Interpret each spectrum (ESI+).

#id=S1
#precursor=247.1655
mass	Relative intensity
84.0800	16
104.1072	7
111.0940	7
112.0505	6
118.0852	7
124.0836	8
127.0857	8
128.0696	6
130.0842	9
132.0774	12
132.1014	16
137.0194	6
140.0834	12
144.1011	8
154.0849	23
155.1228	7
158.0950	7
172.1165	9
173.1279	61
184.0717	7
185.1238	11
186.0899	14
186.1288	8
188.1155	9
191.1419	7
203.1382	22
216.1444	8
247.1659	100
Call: Best ion formula, uncertain: C11H23N2O4+. Retention 0.2 min.

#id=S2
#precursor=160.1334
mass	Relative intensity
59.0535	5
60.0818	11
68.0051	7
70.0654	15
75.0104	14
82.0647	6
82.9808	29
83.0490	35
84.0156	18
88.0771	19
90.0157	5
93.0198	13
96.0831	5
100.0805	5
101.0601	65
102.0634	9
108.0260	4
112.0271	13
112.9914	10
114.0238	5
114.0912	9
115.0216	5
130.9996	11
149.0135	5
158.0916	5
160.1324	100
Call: The ion is C8H18NO2+. Retention 0.3 min.

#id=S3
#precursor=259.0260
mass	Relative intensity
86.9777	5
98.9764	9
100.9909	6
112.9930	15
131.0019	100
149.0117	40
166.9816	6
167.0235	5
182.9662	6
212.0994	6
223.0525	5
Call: Likely metal adduct ion. Estimated probability 0.82. Retention 0.3 min.

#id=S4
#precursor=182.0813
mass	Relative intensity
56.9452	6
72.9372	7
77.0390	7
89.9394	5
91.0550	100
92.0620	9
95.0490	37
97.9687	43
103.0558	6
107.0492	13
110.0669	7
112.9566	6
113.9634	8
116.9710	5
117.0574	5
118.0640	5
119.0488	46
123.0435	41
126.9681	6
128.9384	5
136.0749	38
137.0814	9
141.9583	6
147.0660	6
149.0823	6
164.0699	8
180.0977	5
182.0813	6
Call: [M+H]+ of C9H11NO3, probably Tyrosine, NC(Cc1ccc(O)cc1)C(=O)O. This scan alone may not settle the call. Estimated probability 0.85. Retention 0.3 min.
Peak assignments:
- 77.0390 C6H5+ phenyl
- 91.0550 C7H7+ benzyl/tropylium
- 95.0490 C6H7O+ (*c1ccc(O)cc1)
- 107.0492 C7H7O+ hydroxybenzyl
- 119.0488 C8H7O+ (CH5NO2 lost)
- 123.0435 C7H7O2+ (C2H5NO lost)
- 136.0749 C8H10NO+ tyrosine immonium
- 164.0699 C9H10NO2+ (H2O lost)
- 182.0813 C9H12NO3+ (precursor)
Chance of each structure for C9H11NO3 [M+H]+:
- Tyrosine, NC(Cc1ccc(O)cc1)C(=O)O 85%
- not listed 15%

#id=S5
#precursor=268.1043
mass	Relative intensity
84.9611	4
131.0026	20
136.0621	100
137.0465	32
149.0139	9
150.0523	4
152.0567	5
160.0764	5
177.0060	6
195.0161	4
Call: Tentatively Adenosine, Nc1ncnc2c1ncn2C1OC(CO)C(O)C1O (C10H13N5O4, [M+H]+). Estimated probability 0.66. Retention 0.4 min.
Peak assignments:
- 136.0621 C5H6N5+
- 137.0465 C5H5N4O+
- 152.0567 C5H6N5O+
Chance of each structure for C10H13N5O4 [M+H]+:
- Adenosine, Nc1ncnc2c1ncn2C1OC(CO)C(O)C1O 66%
- not listed 34%

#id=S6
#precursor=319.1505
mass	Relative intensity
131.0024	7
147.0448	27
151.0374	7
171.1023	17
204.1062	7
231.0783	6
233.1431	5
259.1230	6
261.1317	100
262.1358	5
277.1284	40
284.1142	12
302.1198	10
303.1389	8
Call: Best ion formula, uncertain: C14H19N6O3+. This scan alone may not settle the call. Retention 2.2 min.

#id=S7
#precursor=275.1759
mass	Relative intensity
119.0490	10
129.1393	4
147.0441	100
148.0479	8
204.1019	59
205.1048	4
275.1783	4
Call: [M+H]+ of C16H22N2O2, probably O=C(C=Cc1ccc(O)cc1)NCCCN1CCCC1. Estimated probability 0.74. Retention 2.3 min.
Peak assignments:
- 119.0490 C8H7O+ (*C=Cc1ccc(O)cc1)
- 147.0441 C9H7O2+ coumaroyl acylium
- 204.1019 C12H14NO2+ (*CCCNC(=O)C=Cc1ccc(O)cc1)
- 275.1783 C16H23N2O2+ (precursor)
Chance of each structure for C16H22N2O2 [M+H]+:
- O=C(C=Cc1ccc(O)cc1)NCCCN1CCCC1 74%
- not listed 26%

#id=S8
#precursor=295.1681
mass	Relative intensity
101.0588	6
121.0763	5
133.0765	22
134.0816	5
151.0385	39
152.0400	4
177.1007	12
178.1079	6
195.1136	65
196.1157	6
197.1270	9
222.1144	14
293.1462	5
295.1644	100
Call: Fragments with one fitting formula: 133.0765 C8H9N2+, 121.0763 C7H9N2+. No confident formula. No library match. Retention 2.3 min.

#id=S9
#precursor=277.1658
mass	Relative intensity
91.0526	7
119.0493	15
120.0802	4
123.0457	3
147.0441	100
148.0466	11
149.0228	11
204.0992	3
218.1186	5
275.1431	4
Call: [M+H]+ of C14H20N4O2, probably Coumaroyl agmatine, NC(N)=NCCCCNC(=O)C=Cc1ccc(O)cc1. Estimated probability 0.81. Retention 2.3 min.
Peak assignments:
- 119.0493 C8H7O+ (*C=Cc1ccc(O)cc1)
- 120.0802 C8H10N+
- 147.0441 C9H7O2+ coumaroyl acylium
- 218.1186 C13H16NO2+ (*CCCCNC(=O)C=Cc1ccc(O)cc1)
Chance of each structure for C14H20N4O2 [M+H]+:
- Coumaroyl agmatine, NC(N)=NCCCCNC(=O)C=Cc1ccc(O)cc1 81%
- not listed 19%

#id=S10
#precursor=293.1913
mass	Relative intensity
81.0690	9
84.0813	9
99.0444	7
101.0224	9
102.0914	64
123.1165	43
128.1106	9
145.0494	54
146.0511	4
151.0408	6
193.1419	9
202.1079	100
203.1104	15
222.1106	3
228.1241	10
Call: Fragments with one fitting formula: 123.1165 C9H15+, 102.0914 C5H12NO+, 84.0813 C5H10N+. No confident formula. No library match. Retention 2.3 min.

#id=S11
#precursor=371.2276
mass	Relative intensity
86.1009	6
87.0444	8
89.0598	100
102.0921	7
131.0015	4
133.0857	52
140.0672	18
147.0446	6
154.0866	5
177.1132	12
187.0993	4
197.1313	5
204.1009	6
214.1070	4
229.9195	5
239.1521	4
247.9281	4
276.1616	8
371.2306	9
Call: [M+H]+ of C16H34O9, probably Octaethylene glycol, OCCOCCOCCOCCOCCOCCOCCOCCO. This scan alone may not settle the call. Estimated probability 0.75. Retention 2.4 min.
Peak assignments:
- 87.0444 C4H7O2+
- 89.0598 C4H9O2+ (*CCOCCO)
- 133.0857 C6H13O3+ (*CCOCCOCCO)
- 147.0446 C9H7O2+
- 177.1132 C8H17O4+ (*CCOCCOCCOCCO)
- 371.2306 C16H35O9+ (precursor)
Chance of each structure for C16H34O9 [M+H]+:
- Octaethylene glycol, OCCOCCOCCOCCOCCOCCOCCOCCO 75%
- not listed 25%

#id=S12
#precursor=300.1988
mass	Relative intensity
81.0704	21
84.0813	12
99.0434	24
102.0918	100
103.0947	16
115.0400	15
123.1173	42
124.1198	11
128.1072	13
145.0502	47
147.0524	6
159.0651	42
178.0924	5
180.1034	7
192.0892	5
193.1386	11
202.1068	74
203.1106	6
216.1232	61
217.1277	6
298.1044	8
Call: Reads as magnesium adduct ion (MgC12H31NO4Na+). Estimated probability 0.56. Retention 2.5 min.

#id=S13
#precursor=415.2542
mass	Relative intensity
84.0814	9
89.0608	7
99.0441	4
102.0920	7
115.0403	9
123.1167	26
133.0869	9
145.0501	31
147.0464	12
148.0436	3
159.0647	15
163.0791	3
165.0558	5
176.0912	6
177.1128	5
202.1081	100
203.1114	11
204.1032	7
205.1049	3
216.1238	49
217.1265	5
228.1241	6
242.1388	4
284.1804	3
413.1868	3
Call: Best ion formula, uncertain: C18H39O10+. Some main peaks are unassigned, so the spectrum may be mixed. Retention 2.5 min.

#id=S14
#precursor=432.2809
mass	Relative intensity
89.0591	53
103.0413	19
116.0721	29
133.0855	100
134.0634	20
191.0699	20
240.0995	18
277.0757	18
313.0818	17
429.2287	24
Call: Best ion formula, uncertain: C18H42NO10+. Estimated probability 0.66. Retention 2.5 min.
Peak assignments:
- 89.0591 C4H9O2+
- 103.0413 C7H5N+•
- 133.0855 C6H13O3+
- 191.0699 C11H11O3+

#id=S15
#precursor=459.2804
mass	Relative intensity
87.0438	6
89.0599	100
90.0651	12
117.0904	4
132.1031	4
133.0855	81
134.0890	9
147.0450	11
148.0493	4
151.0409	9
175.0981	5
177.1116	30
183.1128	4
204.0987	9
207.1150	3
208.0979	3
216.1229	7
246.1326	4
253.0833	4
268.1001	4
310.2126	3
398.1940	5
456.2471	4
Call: [M+H]+ of C20H42O11, probably decaethylene glycol, OCCOCCOCCOCCOCCOCCOCCOCCOCCOCCO. Estimated probability 0.82. Retention 2.5 min.
Peak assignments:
- 87.0438 C4H7O2+
- 89.0599 C4H9O2+ (*CCOCCO)
- 133.0855 C6H13O3+ (*CCOCCOCCO)
- 147.0450 C9H7O2+
- 177.1116 C8H17O4+ (*CCOCCOCCOCCO)
Chance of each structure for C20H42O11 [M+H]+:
- decaethylene glycol, OCCOCCOCCOCCOCCOCCOCCOCCOCCOCCO 82%
- not listed 18%

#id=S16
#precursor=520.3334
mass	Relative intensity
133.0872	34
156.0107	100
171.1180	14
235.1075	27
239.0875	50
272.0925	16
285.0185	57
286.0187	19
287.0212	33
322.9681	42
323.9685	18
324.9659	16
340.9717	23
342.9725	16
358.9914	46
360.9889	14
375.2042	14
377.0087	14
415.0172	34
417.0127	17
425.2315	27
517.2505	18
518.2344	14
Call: Best ion formula, uncertain: C22H50NO12+. Some main peaks are unassigned, so the spectrum may be mixed. Retention 2.6 min.

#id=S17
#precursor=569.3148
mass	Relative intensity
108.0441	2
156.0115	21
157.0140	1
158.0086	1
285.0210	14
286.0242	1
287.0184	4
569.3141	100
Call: The ion is C24H50NaO13+. Another ion of the same compound would help confirm this. Retention 2.6 min.

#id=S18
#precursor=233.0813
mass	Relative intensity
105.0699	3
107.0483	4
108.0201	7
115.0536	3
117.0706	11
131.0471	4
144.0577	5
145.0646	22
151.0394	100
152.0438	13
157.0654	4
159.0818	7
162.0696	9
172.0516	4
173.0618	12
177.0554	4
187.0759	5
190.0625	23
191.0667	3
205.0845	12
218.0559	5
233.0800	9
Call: C13H13O4+; most likely C13H12O4 as [M+H]+. No structure assigned. Estimated probability 0.77. Retention 2.7 min.
Peak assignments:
- 117.0706 C9H9+
- 145.0646 C10H9O+ (C3H4O3 lost)
- 151.0394 C8H7O3+ (C5H6O lost)
- 187.0759 C12H11O2+ (CH2O2 lost)
- 190.0625 C11H10O3+•
- 233.0800 C13H13O4+ (precursor)
Chance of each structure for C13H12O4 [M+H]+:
- 6-hydroxy-7-methoxy-2,3-dimethylnaphthalene-1,4-dione, COc1cc2c(cc1O)C(=O)C(C)=C(C)C2=O 29%
- 5-hydroxy-7-methoxy-2,3-dimethylnaphthalene-1,4-dione, COc1cc(O)c2c(c1)C(=O)C(C)=C(C)C2=O 9%
- CCC1=CC(=O)c2cc(OC)c(O)cc2C1=O (in silico) 4%
- COc1ccc2c(c1O)C(=O)C(C)=C(C)C2=O (in silico) 3%
- not listed 55%

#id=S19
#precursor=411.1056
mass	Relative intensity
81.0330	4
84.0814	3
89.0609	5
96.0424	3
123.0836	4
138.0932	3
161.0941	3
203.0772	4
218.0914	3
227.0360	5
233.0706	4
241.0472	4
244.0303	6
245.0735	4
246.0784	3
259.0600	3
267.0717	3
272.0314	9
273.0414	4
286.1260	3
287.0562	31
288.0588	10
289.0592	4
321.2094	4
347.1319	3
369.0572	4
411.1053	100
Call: Best ion formula, uncertain: C20H20NaO8+. This scan alone may not settle the call. Retention 2.7 min.
